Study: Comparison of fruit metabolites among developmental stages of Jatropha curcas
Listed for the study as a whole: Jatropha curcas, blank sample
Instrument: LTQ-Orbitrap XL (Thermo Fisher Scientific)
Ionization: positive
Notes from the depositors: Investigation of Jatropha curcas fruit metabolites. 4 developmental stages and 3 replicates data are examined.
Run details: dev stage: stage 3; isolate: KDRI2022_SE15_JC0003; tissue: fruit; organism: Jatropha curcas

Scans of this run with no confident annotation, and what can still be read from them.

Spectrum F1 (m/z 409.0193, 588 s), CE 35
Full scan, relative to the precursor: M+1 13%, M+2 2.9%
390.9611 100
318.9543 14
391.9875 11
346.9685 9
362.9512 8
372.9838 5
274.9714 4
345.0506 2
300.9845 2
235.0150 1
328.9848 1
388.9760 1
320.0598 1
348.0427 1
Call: Likely inorganic or metal-containing ion. This scan alone may not settle the call.

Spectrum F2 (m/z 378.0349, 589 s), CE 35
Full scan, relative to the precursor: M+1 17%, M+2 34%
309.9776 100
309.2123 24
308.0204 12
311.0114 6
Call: Likely inorganic or metal-containing ion.

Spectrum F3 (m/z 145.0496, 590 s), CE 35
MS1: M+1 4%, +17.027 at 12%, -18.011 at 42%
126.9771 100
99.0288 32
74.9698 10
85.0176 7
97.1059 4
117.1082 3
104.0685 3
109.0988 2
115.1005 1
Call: Tentative composition C6H9O4+. This scan alone may not settle the call. Much of the strong signal is not assigned to this ion.

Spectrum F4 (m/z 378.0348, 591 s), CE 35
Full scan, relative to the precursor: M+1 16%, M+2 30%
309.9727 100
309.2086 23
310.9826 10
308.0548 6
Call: Likely inorganic or metal-containing ion.

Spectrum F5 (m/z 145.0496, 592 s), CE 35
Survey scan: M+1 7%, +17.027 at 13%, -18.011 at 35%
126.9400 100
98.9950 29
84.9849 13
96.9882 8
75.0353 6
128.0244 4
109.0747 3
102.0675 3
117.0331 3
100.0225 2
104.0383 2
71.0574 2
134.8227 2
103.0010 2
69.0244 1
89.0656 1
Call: Tentative composition C6H9O4+. This scan alone may not settle the call. Much of the strong signal is not assigned to this ion.

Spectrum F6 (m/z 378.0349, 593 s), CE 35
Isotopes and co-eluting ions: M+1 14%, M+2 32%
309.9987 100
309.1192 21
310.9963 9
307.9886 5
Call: Likely inorganic or metal-containing ion. This scan alone may not settle the call.

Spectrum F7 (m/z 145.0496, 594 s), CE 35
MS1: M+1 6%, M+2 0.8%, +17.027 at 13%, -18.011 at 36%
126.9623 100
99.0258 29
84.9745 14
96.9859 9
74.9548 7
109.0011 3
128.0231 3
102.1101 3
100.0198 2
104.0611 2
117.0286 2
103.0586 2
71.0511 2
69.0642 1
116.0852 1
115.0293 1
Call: Tentative composition C6H9O4+. This scan alone may not settle the call. Much of the strong signal is not assigned to this ion.

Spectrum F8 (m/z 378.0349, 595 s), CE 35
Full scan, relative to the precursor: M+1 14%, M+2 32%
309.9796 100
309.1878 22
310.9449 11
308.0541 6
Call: Likely inorganic or metal-containing ion.

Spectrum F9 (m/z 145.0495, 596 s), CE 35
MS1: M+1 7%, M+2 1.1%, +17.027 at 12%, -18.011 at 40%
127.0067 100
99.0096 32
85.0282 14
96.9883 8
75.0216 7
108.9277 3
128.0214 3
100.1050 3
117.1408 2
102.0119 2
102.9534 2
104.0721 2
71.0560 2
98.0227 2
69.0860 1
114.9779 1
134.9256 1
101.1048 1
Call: Neutral losses: C2H4O2 to 85.0282. Composition C6H9O4+; not identified further. This scan alone may not settle the call. Much of the strong signal is not assigned to this ion.

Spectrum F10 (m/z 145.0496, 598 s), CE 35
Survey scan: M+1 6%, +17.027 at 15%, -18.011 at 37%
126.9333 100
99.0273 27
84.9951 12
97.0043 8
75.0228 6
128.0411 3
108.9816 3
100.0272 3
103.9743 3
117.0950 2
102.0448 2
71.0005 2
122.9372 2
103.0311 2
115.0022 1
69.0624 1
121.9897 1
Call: Tentative composition C6H9O4+. This scan alone may not settle the call. Much of the strong signal is not assigned to this ion.

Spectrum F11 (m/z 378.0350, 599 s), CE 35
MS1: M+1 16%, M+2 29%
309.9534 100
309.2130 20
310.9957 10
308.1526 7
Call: Likely inorganic or metal-containing ion. This scan alone may not settle the call.

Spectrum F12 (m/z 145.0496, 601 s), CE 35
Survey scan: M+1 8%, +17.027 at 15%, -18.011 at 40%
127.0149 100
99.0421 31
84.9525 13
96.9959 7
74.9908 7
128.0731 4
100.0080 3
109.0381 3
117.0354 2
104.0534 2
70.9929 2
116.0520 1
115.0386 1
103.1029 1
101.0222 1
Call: Composition C6H9O4+; not identified further. This scan alone may not settle the call. Much of the strong signal is not assigned to this ion.

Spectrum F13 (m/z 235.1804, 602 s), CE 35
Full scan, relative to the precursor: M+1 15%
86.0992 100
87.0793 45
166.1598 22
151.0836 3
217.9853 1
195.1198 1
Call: Tentative composition C14H23N2O+. Much of the strong signal is not assigned to this ion.

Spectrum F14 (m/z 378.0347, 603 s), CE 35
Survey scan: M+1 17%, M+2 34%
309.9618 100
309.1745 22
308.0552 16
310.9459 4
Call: Likely inorganic or metal-containing ion. This scan alone may not settle the call.

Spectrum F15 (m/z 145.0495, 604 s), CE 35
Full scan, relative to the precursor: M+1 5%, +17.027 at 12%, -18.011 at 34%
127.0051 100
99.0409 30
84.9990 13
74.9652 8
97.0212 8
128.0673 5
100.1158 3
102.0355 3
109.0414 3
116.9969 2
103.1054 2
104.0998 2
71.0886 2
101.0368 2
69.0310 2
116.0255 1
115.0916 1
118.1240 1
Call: Composition C6H9O4+; not identified further. This scan alone may not settle the call. Much of the strong signal is not assigned to this ion.
